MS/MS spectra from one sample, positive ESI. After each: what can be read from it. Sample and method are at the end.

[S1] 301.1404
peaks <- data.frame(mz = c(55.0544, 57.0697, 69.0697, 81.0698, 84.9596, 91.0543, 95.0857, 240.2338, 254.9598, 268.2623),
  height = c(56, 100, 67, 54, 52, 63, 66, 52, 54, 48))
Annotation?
Best ion formula, uncertain: C16H22NaO4+. A better scan would help confirm this. Eluted at 541 s.

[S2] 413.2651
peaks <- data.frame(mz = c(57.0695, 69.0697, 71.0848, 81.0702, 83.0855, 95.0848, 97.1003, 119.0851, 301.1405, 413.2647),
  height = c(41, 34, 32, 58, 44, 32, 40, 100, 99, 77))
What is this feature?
C24H38NaO4+; most likely C24H38O4 as [M+Na]+. No structure assigned. Class: Benzene and substituted derivatives. A better scan would help confirm this. Estimated probability 0.93. Eluted at 652 s.
Annotated peaks: m/z 57.0695 C4H9+; m/z 69.0697 C5H9+; m/z 71.0848 C5H11+; m/z 81.0702 C6H9+; m/z 83.0855 C6H11+; m/z 95.0848 C7H11+; m/z 97.1003 C7H13+; m/z 119.0851 C9H11+; m/z 301.1405 C16H22NaO4+; m/z 413.2647 precursor
Possible structures for C24H38O4 [M+Na]+ (probability): Dioctyl Phthalate, CCCCCCCCOC(=O)c1ccccc1C(=O)OCCCCCCCC: 0.25; Diisooctyl phthalate, CC(C)CCCCCOC(=O)c1ccccc1C(=O)OCCCCCC(C)C: 0.10; Bis(2-ethylhexyl) terephthalate, CCCCC(CC)COC(=O)c1ccc(C(=O)OCC(CC)CCCC)cc1: 0.08; bis(2-ethylhexyl) benzene-1,3-dicarboxylate, CCCCC(CC)COC(=O)c1cccc(C(=O)OCC(CC)CCCC)c1: 0.07; none of these: 0.50

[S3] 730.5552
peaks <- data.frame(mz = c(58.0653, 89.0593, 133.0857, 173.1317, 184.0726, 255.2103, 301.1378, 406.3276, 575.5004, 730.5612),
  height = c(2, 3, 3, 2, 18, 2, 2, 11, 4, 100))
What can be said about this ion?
By mass alone: 89.0593 C4H9O2+, 58.0653 C3H8N+. Eluted at 618 s.

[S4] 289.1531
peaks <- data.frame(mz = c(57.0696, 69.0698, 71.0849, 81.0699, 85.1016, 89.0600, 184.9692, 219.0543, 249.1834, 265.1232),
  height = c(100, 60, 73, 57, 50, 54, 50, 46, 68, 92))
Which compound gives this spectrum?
By mass alone: 89.0600 C4H9O2+, 85.1016 C6H13+, 81.0699 C6H9+, 71.0849 C5H11+, 69.0698 C5H9+, 57.0696 C4H9+. Commonly read as 89.0600 (polyethylene glycol unit), though other structures fit. Eluted at 510 s.

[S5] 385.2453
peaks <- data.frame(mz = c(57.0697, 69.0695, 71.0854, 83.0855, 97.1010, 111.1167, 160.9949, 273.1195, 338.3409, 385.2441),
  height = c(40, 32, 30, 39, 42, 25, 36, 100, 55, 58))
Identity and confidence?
By mass alone: 111.1167 C8H15+, 97.1010 C7H13+, 83.0855 C6H11+, 71.0854 C5H11+, 69.0695 C5H9+, 57.0697 C4H9+. Eluted at 654 s.

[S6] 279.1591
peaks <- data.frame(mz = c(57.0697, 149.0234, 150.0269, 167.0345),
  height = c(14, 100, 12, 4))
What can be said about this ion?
Tentatively Dibutyl phthalate, CCCCOC(=O)c1ccccc1C(=O)OCCCC or a related isomer (C16H22O4, [M+H]+). Class: Benzene and substituted derivatives. Estimated probability 0.55. Eluted at 547 s.
Annotated peaks: m/z 57.0697 C4H9+; m/z 149.0234 C8H5O3+; m/z 167.0345 C8H7O4+
Possible structures for C16H22O4 [M+H]+ (probability): Dibutyl phthalate, CCCCOC(=O)c1ccccc1C(=O)OCCCC: 0.55; Diisobutyl phthalate, CC(C)COC(=O)c1ccccc1C(=O)OCC(C)C: 0.11; none of these: 0.34

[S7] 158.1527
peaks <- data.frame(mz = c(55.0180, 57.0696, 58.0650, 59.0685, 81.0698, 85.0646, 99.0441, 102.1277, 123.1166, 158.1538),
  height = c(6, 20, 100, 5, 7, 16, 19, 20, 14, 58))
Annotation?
[M+H]+ of C9H19NO; best candidate, uncertain: 2,2,6,6-Tetramethyl-4-piperidinol, CC1(C)CC(O)CC(C)(C)N1. A better scan would help confirm this. Estimated probability 0.53. Eluted at 673 s.
Annotated peaks: m/z 55.0180 C3H3O+; m/z 57.0696 C4H9+; m/z 58.0650 C3H8N+; m/z 81.0698 C6H9+ (loss of C3H11NO); m/z 85.0646 C5H9O+ (loss of C4H11N); m/z 102.1277 C6H16N+ (loss of C3H4O); m/z 123.1166 C9H15+ (loss of H2O + NH3); m/z 158.1538 precursor
Possible structures for C9H19NO [M+H]+ (probability): 2,2,6,6-Tetramethyl-4-piperidinol, CC1(C)CC(O)CC(C)(C)N1: 0.53; none of these: 0.47

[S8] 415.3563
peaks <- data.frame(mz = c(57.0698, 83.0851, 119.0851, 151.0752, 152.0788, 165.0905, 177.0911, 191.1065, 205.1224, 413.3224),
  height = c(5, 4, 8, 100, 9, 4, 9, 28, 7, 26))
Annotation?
Best ion formula, uncertain: C28H47O2+. A better scan would help confirm this. Estimated probability 0.78. Eluted at 617 s.
Annotated peaks: m/z 57.0698 C4H9+; m/z 83.0851 C6H11+; m/z 119.0851 C9H11+; m/z 151.0752 C9H11O2+; m/z 165.0905 C10H13O2+; m/z 177.0911 C11H13O2+; m/z 191.1065 C12H15O2+; m/z 205.1224 C13H17O2+
Possible structures for C28H46O2 [M+H]+ (probability): dehydro-gamma-tocopherol, Cc1c(O)cc2c(c1C)OC(C)(CCCC(C)CCCC(C)CCCC(C)C)C=C2: 0.10; CC(=CCC1=C(C)C(=O)C(C)=CC1=O)CCCC(C)CCCC(C)CCCC(C)C: 0.06; CC(=CCC1=C(C)C(=O)C=C(C)C1=O)CCCC(C)CCCC(C)CCCC(C)C: 0.06; CC(=CCCC1(C)CCc2cc(O)c(C)c(C)c2O1)CCCC(C)CCCC(C)C: 0.05; CC(C)=CCCC(C)CCCC(C)CCCC1(C)CCc2cc(O)c(C)c(C)c2O1: 0.04; none of these: 0.69

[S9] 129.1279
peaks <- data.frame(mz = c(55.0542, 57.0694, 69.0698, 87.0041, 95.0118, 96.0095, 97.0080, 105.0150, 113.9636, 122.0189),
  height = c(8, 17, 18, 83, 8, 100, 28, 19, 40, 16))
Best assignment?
By mass alone: 69.0698 C5H9+, 57.0694 C4H9+, 55.0542 C4H7+. Eluted at 469 s.

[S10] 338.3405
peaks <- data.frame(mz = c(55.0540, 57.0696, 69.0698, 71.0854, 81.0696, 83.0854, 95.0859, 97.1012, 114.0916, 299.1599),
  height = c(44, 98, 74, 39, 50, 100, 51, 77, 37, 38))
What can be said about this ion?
The ion is C22H44NO+. Class: Fatty Acyls. A better scan would help confirm this. Estimated probability 0.92. Eluted at 581 s.
Annotated peaks: m/z 55.0540 C4H7+; m/z 57.0696 C4H9+; m/z 69.0698 C5H9+; m/z 71.0854 C5H11+; m/z 81.0696 C6H9+; m/z 83.0854 C6H11+; m/z 95.0859 C7H11+; m/z 97.1012 C7H13+; m/z 114.0916 C6H12NO+

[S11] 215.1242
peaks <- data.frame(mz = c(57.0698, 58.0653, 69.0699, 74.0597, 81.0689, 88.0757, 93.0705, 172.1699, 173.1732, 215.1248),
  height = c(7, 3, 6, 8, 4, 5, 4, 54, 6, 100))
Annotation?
By mass alone: 57.0698 C4H9+. Eluted at 672 s.

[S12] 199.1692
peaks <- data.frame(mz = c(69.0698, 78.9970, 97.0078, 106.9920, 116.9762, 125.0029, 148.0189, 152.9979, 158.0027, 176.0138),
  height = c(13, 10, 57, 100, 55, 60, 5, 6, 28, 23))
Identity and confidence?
C12H23O2+; most likely C12H22O2 as [M+H]+. No structure assigned. Much of the strong signal is not assigned to this ion. Eluted at 474 s.

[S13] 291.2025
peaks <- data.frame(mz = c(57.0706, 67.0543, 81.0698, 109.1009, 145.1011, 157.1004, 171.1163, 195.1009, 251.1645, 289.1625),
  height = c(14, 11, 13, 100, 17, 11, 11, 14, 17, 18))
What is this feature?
By mass alone: 109.1009 C8H13+, 81.0698 C6H9+, 67.0543 C5H7+, 57.0706 C4H9+. Eluted at 600 s.

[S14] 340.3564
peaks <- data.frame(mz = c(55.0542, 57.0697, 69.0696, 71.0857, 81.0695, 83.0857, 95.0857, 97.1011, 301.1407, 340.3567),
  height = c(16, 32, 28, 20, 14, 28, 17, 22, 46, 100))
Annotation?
C22H46NO+; most likely C22H45NO as [M+H]+. No structure assigned. A better scan would help confirm this. Estimated probability 0.74. Eluted at 661 s.
Annotated peaks: m/z 55.0542 C4H7+; m/z 57.0697 C4H9+; m/z 69.0696 C5H9+; m/z 71.0857 C5H11+; m/z 81.0695 C6H9+; m/z 83.0857 C6H11+; m/z 95.0857 C7H11+; m/z 97.1011 C7H13+; m/z 340.3567 precursor

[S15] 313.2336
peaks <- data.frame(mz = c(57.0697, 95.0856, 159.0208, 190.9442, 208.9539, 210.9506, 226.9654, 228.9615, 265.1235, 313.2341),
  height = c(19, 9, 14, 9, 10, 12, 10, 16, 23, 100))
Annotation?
By mass alone: 95.0856 C7H11+, 57.0697 C4H9+. Eluted at 499 s.

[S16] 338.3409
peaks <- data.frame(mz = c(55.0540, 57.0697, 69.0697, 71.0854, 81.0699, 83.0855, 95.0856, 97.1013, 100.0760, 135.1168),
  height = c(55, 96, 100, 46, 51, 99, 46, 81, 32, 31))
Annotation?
C22H44NO+; most likely C22H43NO as [M+H]+. No structure assigned. Class: Fatty Acyls. Estimated probability 0.89. Eluted at 640 s.
Annotated peaks: m/z 55.0540 C4H7+; m/z 57.0697 C4H9+; m/z 69.0697 C5H9+; m/z 71.0854 C5H11+; m/z 81.0699 C6H9+; m/z 83.0855 C6H11+; m/z 95.0856 C7H11+; m/z 97.1013 C7H13+; m/z 100.0760 C5H10NO+; m/z 135.1168 C10H15+

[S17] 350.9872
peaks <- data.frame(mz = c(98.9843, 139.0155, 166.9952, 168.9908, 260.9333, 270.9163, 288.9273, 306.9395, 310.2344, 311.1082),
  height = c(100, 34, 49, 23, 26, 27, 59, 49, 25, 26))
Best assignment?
No confident match or formula. Eluted at 479 s.

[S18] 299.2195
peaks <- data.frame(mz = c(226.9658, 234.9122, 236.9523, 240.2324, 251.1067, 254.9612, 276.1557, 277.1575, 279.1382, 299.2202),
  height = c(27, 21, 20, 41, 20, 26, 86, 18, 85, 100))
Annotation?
Unassigned. Eluted at 497 s.

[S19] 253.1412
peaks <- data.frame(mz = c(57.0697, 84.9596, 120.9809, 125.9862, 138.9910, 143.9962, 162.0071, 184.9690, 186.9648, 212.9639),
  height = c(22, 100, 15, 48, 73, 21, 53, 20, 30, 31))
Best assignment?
Best ion formula, uncertain: C14H21O4+. The call may need more than this one scan. Much of the strong signal is not assigned to this ion. Eluted at 489 s.

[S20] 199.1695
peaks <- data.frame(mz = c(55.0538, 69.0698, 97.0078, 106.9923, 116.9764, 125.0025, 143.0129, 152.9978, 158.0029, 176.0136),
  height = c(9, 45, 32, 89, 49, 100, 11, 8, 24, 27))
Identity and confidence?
C12H23O2+; most likely C12H22O2 as [M+H]+. No structure assigned. Much of the strong signal is not assigned to this ion. Eluted at 558 s.

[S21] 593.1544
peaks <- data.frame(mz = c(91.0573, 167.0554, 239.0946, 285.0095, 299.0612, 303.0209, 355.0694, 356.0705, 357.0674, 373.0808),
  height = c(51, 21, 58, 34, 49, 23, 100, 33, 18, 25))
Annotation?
Likely siloxane background ion. Estimated probability 0.95. Eluted at 694 s.

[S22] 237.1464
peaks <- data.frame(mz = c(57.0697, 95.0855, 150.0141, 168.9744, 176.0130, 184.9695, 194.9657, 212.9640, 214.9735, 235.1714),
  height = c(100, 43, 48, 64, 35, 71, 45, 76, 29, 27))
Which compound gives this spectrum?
Best ion formula, uncertain: C14H21O3+. Much of the strong signal is not assigned to this ion. Eluted at 486 s.

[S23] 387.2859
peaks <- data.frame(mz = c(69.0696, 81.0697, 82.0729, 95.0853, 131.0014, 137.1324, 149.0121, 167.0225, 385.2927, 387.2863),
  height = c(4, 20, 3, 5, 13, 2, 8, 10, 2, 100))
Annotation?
By mass alone: 137.1324 C10H17+, 95.0853 C7H11+, 81.0697 C6H9+, 69.0696 C5H9+. Eluted at 575 s.

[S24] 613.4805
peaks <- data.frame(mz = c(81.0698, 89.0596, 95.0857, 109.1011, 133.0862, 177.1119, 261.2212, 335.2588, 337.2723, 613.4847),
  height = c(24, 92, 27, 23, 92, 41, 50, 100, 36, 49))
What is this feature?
Best ion formula, uncertain: C39H65O5+. Eluted at 660 s.
Annotated peaks: m/z 81.0698 C6H9+; m/z 95.0857 C7H11+; m/z 109.1011 C8H13+; m/z 261.2212 C18H29O+; m/z 335.2588 C21H35O3+; m/z 337.2723 C21H37O3+; m/z 613.4847 precursor

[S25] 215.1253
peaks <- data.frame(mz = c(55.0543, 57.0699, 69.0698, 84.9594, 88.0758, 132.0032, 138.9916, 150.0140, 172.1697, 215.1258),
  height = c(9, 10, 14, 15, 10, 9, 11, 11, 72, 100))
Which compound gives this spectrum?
Best ion formula, uncertain: C9H20NaO4+. Eluted at 601 s.

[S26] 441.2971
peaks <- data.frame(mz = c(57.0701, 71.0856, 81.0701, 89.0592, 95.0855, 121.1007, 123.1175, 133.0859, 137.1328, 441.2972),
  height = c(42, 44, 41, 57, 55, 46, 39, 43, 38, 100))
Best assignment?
Tentatively Diisononyl phthalate, CC(C)CCCCCCOC(=O)c1ccccc1C(=O)OCCCCCCC(C)C or a related isomer (C26H42O4, [M+Na]+). Class: Benzene and substituted derivatives. This ion alone may not settle the call. Estimated probability 0.52. Eluted at 665 s.
Annotated peaks: m/z 57.0701 C4H9+; m/z 71.0856 C5H11+; m/z 81.0701 C6H9+; m/z 95.0855 C7H11+; m/z 121.1007 C9H13+; m/z 123.1175 C9H15+; m/z 137.1328 C10H17+; m/z 441.2972 precursor

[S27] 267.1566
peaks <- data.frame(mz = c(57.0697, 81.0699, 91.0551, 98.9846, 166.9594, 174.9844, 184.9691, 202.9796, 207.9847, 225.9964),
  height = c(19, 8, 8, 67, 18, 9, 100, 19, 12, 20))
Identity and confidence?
Best ion formula, uncertain: C13H24NaO4+. This ion alone may not settle the call. Much of the strong signal is not assigned to this ion. Eluted at 523 s.

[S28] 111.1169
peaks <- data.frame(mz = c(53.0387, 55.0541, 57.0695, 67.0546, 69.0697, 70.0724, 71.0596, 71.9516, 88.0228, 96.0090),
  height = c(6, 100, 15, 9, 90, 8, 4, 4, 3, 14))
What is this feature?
C8H15+; most likely C8H16O as [M+H-H2O]+. No structure assigned. A better scan would help confirm this. Estimated probability 0.75. Eluted at 473 s.
Annotated peaks: m/z 53.0387 C4H5+ (loss of C4H10); m/z 55.0541 C4H7+ (loss of C4H8); m/z 57.0695 C4H9+ (loss of C4H6); m/z 67.0546 C5H7+ (loss of C3H8); m/z 69.0697 C5H9+ (loss of C3H6)
Possible structures for C8H16O [M+H-H2O]+ (probability): Octanal, CCCCCCCC=O: 0.18; 1-Octen-3-ol, C=CC(O)CCCCC: 0.09; 2-Octanone, CCCCCCC(C)=O: 0.05; none of these: 0.68

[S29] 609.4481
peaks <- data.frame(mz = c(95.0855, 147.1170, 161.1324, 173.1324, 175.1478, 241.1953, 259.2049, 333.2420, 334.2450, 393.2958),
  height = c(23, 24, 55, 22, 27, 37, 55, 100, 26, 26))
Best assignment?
Best ion formula, uncertain: C39H61O5+. Eluted at 641 s.
Annotated peaks: m/z 95.0855 C7H11+; m/z 147.1170 C11H15+; m/z 161.1324 C12H17+; m/z 173.1324 C13H17+; m/z 175.1478 C13H19+; m/z 241.1953 C18H25+; m/z 259.2049 C18H27O+; m/z 333.2420 C21H33O3+

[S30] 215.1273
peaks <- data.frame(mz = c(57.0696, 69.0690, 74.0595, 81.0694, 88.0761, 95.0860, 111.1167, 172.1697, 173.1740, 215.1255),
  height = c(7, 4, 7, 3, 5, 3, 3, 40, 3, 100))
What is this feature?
By mass alone: 111.1167 C8H15+, 95.0860 C7H11+, 69.0690 C5H9+, 57.0696 C4H9+. Eluted at 684 s.

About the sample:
Organism: Taonia atomaria
Acquired on: LCMS-qTOF
Preparation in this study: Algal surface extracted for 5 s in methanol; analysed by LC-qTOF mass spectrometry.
This injection: material: algal surface extract; extract: methanol, 5 s surface dip
Study: Taonia atomaria EMPREINTES project
